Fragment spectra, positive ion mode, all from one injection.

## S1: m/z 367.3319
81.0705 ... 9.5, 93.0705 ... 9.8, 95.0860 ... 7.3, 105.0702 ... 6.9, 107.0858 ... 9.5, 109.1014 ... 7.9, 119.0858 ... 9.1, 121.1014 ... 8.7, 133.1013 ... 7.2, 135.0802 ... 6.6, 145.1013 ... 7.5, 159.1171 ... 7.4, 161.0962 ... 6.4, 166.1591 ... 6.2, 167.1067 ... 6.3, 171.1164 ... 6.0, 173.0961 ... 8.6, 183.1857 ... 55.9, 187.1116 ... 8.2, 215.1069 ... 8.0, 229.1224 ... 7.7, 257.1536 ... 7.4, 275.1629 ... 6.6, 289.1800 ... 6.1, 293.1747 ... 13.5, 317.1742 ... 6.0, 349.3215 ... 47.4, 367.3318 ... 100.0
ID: Composition C22H43N2O2+; not identified further. This scan alone may not settle the call. (p = 0.95). Observed at 573 s.
Fragment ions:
m/z 81.0705 C6H9+
m/z 93.0705 C7H9+
m/z 95.0860 C7H11+
m/z 105.0702 C8H9+
m/z 107.0858 C8H11+
m/z 109.1014 C8H13+
m/z 119.0858 C9H11+
m/z 121.1014 C9H13+
m/z 133.1013 C10H13+
m/z 135.0802 C9H11O+
m/z 145.1013 C11H13+
m/z 159.1171 C12H15+
m/z 161.0962 C11H13O+
m/z 166.1591 C11H20N+
m/z 167.1067 C10H15O2+
m/z 171.1164 C13H15+
m/z 173.0961 C12H13O+
m/z 183.1857 C11H23N2+
m/z 187.1116 C13H15O+
m/z 349.3215 C22H41N2O+ (loss of H2O)
m/z 367.3318 C22H43N2O2+ precursor

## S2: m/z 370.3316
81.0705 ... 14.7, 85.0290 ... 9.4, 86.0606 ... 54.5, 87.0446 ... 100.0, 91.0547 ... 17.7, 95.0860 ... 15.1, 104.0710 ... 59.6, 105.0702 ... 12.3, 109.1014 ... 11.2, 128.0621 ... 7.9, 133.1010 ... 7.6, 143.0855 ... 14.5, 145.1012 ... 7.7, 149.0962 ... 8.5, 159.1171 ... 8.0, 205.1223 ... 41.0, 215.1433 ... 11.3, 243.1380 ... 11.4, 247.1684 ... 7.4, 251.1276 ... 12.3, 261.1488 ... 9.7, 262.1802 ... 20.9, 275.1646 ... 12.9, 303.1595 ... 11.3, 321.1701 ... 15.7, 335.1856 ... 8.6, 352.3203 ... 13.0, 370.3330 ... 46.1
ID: Likely formula C22H43NO3 ([M+H]+, ion C22H44NO3+). (p = 0.86). Observed at 574 s.
Fragment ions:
m/z 81.0705 C6H9+
m/z 85.0290 C4H5O2+
m/z 86.0606 C4H8NO+
m/z 87.0446 C4H7O2+
m/z 91.0547 C7H7+
m/z 95.0860 C7H11+
m/z 104.0710 C4H10NO2+
m/z 105.0702 C8H9+
m/z 109.1014 C8H13+
m/z 133.1010 C10H13+
m/z 143.0855 C11H11+
m/z 145.1012 C11H13+
m/z 149.0962 C10H13O+
m/z 159.1171 C12H15+
m/z 370.3330 C22H44NO3+ precursor

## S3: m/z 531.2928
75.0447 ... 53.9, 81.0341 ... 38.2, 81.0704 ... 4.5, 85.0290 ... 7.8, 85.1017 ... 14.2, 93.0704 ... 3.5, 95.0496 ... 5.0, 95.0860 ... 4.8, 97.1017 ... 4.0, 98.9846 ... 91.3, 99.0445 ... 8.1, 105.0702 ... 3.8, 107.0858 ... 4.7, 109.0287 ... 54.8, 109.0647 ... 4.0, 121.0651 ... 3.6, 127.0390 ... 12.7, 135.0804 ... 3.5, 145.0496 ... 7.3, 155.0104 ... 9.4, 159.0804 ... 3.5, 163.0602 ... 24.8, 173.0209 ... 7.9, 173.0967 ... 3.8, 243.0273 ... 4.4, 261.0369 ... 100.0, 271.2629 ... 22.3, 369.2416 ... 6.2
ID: A weak lead: LPI O-14:0, C23H47O11P, [M+H]+. (p = 0.66). Observed at 578 s.
Fragment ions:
m/z 75.0447 C3H7O2+
m/z 81.0341 C5H5O+
m/z 81.0704 C6H9+
m/z 85.0290 C4H5O2+
m/z 85.1017 C6H13+
m/z 95.0496 C6H7O+
m/z 95.0860 C7H11+
m/z 97.1017 C7H13+
m/z 98.9846 H4O4P+
m/z 99.0445 C5H7O2+
m/z 107.0858 C8H11+
m/z 109.0287 C6H5O2+
m/z 109.0647 C7H9O+
m/z 127.0390 C6H7O3+
m/z 145.0496 C6H9O4+
m/z 155.0104 C3H8O5P+
m/z 163.0602 C6H11O5+
m/z 173.0209 C3H10O6P+
m/z 243.0273 C6H12O8P+
m/z 261.0369 C6H14O9P+
m/z 369.2416 C17H38O6P+

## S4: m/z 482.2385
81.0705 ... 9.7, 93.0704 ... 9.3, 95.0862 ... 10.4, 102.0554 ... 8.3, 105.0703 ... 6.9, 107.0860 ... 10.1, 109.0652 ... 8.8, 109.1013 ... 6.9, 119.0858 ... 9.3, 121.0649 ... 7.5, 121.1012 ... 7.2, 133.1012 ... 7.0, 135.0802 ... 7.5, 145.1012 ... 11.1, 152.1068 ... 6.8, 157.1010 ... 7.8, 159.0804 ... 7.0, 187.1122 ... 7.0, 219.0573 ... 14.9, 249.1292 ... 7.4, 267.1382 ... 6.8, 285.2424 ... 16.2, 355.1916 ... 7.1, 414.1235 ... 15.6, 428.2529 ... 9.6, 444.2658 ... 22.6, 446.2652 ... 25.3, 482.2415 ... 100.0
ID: Composition C24H36NO9+; not identified further. This scan alone may not settle the call. (p = 0.92). Observed at 576 s.
Fragment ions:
m/z 81.0705 C6H9+
m/z 93.0704 C7H9+
m/z 95.0862 C7H11+
m/z 105.0703 C8H9+
m/z 107.0860 C8H11+
m/z 109.0652 C7H9O+
m/z 109.1013 C8H13+
m/z 119.0858 C9H11+
m/z 121.0649 C8H9O+
m/z 121.1012 C9H13+
m/z 133.1012 C10H13+
m/z 135.0802 C9H11O+
m/z 145.1012 C11H13+
m/z 152.1068 C9H14NO+
m/z 157.1010 C12H13+
m/z 159.0804 C11H11O+
m/z 187.1122 C13H15O+
m/z 355.1916 C22H27O4+
m/z 482.2415 C24H36NO9+ precursor

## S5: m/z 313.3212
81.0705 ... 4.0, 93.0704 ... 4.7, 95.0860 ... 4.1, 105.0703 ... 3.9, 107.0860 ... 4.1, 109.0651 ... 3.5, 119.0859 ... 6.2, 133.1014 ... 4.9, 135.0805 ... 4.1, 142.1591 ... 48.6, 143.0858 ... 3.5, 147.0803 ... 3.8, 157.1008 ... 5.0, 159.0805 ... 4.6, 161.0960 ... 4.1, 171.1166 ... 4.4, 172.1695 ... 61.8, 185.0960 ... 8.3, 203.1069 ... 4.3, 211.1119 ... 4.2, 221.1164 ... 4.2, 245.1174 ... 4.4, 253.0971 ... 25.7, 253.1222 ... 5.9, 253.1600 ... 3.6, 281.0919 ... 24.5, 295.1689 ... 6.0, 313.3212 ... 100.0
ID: Likely formula C19H40N2O ([M+H]+, ion C19H41N2O+). (p = 0.74). Observed at 573 s.
Fragment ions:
m/z 81.0705 C6H9+
m/z 93.0704 C7H9+
m/z 95.0860 C7H11+
m/z 105.0703 C8H9+
m/z 107.0860 C8H11+
m/z 109.0651 C7H9O+
m/z 119.0859 C9H11+
m/z 133.1014 C10H13+
m/z 142.1591 C9H20N+
m/z 172.1695 C10H22NO+
m/z 313.3212 C19H41N2O+ precursor

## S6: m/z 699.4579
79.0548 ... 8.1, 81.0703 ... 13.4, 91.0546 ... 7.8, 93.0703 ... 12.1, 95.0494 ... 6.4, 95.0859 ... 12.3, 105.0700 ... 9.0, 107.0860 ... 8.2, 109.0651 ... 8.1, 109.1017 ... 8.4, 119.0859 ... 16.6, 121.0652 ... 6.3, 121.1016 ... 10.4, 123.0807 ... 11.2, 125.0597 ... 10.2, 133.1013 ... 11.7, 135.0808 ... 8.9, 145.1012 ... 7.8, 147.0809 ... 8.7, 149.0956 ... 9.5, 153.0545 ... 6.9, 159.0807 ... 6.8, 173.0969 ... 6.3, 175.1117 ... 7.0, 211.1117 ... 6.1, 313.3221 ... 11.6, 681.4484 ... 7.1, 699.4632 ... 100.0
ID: Ion formula probably C40H63N2O8+. (p = 0.54). Observed at 572 s.
Fragment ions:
m/z 79.0548 C6H7+
m/z 81.0703 C6H9+
m/z 91.0546 C7H7+
m/z 93.0703 C7H9+
m/z 95.0494 C6H7O+
m/z 95.0859 C7H11+
m/z 105.0700 C8H9+
m/z 107.0860 C8H11+
m/z 109.0651 C7H9O+
m/z 109.1017 C8H13+
m/z 119.0859 C9H11+
m/z 121.0652 C8H9O+
m/z 121.1016 C9H13+
m/z 123.0807 C8H11O+
m/z 125.0597 C7H9O2+
m/z 133.1013 C10H13+
m/z 135.0808 C9H11O+
m/z 145.1012 C11H13+
m/z 147.0809 C10H11O+
m/z 149.0956 C10H13O+
m/z 153.0545 C8H9O3+
m/z 159.0807 C11H11O+
m/z 173.0969 C12H13O+
m/z 175.1117 C12H15O+
m/z 211.1117 C15H15O+
m/z 313.3221 C19H41N2O+
m/z 681.4484 C40H61N2O7+ (loss of H2O)
m/z 699.4632 C40H63N2O8+ precursor

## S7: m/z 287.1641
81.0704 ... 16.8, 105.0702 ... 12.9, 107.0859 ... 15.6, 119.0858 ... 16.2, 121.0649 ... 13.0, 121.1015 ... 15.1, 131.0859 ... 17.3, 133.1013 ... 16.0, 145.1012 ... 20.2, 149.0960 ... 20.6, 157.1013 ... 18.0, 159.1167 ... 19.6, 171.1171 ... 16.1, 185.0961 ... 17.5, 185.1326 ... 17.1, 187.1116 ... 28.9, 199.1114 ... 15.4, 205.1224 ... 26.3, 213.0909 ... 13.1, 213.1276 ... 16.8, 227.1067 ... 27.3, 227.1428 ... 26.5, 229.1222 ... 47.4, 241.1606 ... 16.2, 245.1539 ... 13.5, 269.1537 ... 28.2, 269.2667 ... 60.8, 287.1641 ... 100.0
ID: Composition C18H23O3+; not identified further. (p = 1.00). Observed at 569 s.
Fragment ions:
m/z 81.0704 C6H9+
m/z 105.0702 C8H9+
m/z 107.0859 C8H11+
m/z 119.0858 C9H11+
m/z 121.0649 C8H9O+
m/z 121.1015 C9H13+
m/z 131.0859 C10H11+
m/z 133.1013 C10H13+
m/z 145.1012 C11H13+
m/z 149.0960 C10H13O+
m/z 157.1013 C12H13+
m/z 159.1167 C12H15+
m/z 171.1171 C13H15+
m/z 185.0961 C13H13O+
m/z 185.1326 C14H17+
m/z 187.1116 C13H15O+
m/z 205.1224 C13H17O2+ (loss of C5H6O)
m/z 213.0909 C14H13O2+ (loss of C4H10O)
m/z 213.1276 C15H17O+ (loss of C3H6O2)
m/z 227.1067 C15H15O2+ (loss of C3H8O)
m/z 227.1428 C16H19O+ (loss of C2H4O2)
m/z 229.1222 C15H17O2+ (loss of C3H6O)
m/z 245.1539 C16H21O2+ (loss of C2H2O)
m/z 269.1537 C18H21O2+ (loss of H2O)
m/z 287.1641 C18H23O3+ precursor

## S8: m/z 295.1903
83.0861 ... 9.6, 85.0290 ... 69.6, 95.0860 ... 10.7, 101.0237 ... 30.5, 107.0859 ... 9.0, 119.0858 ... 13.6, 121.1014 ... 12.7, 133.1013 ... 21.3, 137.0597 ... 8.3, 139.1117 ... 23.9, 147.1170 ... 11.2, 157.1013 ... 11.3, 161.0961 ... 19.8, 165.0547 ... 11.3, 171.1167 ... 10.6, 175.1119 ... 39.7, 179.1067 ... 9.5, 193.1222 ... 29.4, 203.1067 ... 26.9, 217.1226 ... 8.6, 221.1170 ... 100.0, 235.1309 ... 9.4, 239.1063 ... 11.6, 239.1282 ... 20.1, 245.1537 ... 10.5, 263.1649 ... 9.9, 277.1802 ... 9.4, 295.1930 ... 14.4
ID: Likely formula C17H26O4 ([M+H]+, ion C17H27O4+). (p = 0.83). Observed at 576 s.
Fragment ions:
m/z 83.0861 C6H11+
m/z 85.0290 C4H5O2+
m/z 95.0860 C7H11+
m/z 101.0237 C4H5O3+
m/z 107.0859 C8H11+
m/z 119.0858 C9H11+
m/z 121.1014 C9H13+
m/z 133.1013 C10H13+
m/z 137.0597 C8H9O2+
m/z 139.1117 C9H15O+
m/z 147.1170 C11H15+
m/z 157.1013 C12H13+
m/z 161.0961 C11H13O+
m/z 165.0547 C9H9O3+
m/z 175.1119 C12H15O+
m/z 179.1067 C11H15O2+
m/z 193.1222 C12H17O2+
m/z 217.1226 C14H17O2+ (loss of C3H10O2)
m/z 221.1170 C13H17O3+ (loss of C4H10O)
m/z 239.1282 C13H19O4+ (loss of C4H8)
m/z 245.1537 C16H21O2+ (loss of CH6O2)
m/z 263.1649 C16H23O3+ (loss of CH4O)
m/z 277.1802 C17H25O3+ (loss of H2O)
m/z 295.1930 C17H27O4+ precursor

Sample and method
Source given for the study: environmental samples
MS platform: Q Exactive
Extract: solid-phase extraction, PPL cartridge
Setting: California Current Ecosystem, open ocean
Material: seawater dissolved organic matter
Dataset: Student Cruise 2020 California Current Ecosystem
